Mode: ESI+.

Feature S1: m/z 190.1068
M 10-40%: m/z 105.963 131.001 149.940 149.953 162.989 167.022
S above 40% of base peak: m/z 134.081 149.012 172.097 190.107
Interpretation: Composition C8H16NO4+; not identified further. RT 1.7 min.

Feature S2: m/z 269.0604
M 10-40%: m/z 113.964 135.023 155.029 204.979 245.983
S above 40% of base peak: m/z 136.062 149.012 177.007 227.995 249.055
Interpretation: Neutral losses: HF to 249.055. RT 2.0 min.

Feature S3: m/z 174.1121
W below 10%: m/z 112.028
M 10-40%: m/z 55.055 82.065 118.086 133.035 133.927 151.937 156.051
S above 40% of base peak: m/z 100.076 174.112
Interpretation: Ion C8H16NO3+, likely [M+H]+ of C8H15NO3; structure open. RT 1.7 min.
Peak formulas, by exact mass: 174.112 precursor; 118.086 C5H12NO2+ (C3H4O lost); 100.076 C5H10NO+ (C3H6O2 lost); 82.065 C5H8N+ (C3H8O3 lost); 55.055 C4H7+

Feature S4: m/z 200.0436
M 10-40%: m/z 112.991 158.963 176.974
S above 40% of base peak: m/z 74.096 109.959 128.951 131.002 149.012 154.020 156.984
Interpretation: Unassigned. RT 1.6 min.

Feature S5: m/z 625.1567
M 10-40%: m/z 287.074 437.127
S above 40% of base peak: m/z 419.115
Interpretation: Ion C22H34NaO19+, likely [M+Na]+ of C22H34O19; structure open. Class: Organooxygen compounds. RT 2.1 min.
Structure candidates for C22H34O19 [M+Na]+, most likely first: Ribocitrin, O=C(O)CCC(CC(=O)O)(OC1OC(CO)C(OC2OC(CO)C(O)C2OC2OC(CO)C(O)C2O)C1O)C(=O)O, p=0.46; O=C(O)CCC(CC(=O)O)(OC1OC(CO)C(OC2OC(CO)C(O)C2O)C1OC1OC(CO)C(O)C1O)C(=O)O, p=0.18; something else, p=0.36
Peak formulas, by exact mass: 437.127 C15H26NaO13+; 419.115 C15H24NaO12+; 287.074 C10H16NaO8+

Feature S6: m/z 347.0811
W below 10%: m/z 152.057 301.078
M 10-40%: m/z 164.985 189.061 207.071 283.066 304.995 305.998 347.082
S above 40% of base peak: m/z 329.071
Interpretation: Candidate ion formulas, none certain: C14H20ClN2O4S+ (64% of fragment height). Neutral losses: H2O to 329.071, CH2O2 + H2O to 283.066. RT 1.4 min.

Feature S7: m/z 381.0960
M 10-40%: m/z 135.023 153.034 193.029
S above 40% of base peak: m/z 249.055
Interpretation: Candidate ion formulas, none certain: C21H17O7+ (100% of fragment height). The first would be C21H16O7 as [M+H]+. Neutral losses: C5H8O4 to 249.055. RT 2.0 min.

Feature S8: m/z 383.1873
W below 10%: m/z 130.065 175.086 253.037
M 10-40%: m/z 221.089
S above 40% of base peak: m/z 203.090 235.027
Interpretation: Best ion formula, uncertain: C15H28N4NaO6+. This ion alone may not settle the call. RT 1.8 min.
Peak formulas, by exact mass: 221.089 C9H14N2NaO3+; 203.090 C8H12N4NaO+; 175.086 C10H11N2O+; 130.065 C9H8N+

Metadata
Species: Hylobates lar
Acquired on: Q Exactive
Extract: 50% methanol
Material: feces
Method: LC-MS/MS, Q Exactive, DDA
Data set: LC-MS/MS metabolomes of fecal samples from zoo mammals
